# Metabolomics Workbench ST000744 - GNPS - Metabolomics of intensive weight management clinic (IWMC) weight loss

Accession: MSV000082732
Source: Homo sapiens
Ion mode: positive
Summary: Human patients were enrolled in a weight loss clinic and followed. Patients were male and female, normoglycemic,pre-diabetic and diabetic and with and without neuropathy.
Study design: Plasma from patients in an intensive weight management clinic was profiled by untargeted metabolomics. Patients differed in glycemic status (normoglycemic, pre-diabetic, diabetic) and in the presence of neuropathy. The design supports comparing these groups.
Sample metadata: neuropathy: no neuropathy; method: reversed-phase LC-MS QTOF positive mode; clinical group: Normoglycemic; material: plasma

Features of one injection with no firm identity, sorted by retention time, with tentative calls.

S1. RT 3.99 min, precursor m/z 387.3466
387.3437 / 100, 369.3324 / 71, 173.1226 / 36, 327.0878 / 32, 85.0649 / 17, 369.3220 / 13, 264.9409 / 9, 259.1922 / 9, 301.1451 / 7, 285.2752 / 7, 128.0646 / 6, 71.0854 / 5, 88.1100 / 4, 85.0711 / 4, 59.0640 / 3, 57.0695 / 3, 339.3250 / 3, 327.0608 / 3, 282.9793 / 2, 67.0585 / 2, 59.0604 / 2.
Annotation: Small ions: 85.0649 C5H9O+, 71.0854 C5H11+.

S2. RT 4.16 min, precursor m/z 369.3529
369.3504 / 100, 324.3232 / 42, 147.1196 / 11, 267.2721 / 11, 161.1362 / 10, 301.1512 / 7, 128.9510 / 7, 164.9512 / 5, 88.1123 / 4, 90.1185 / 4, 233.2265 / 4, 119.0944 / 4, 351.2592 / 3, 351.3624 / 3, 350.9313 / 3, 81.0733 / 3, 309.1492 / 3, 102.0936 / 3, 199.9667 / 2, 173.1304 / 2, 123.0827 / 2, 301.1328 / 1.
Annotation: Tentative composition C27H45+. May be an in-source fragment.

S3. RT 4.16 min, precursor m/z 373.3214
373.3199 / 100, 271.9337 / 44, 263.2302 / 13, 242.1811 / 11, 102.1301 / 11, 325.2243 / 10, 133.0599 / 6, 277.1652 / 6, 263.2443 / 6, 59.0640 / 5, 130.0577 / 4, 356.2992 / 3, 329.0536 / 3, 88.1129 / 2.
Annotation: Tentative composition C22H43O4+. The selected precursor is its M+2 isotope peak.
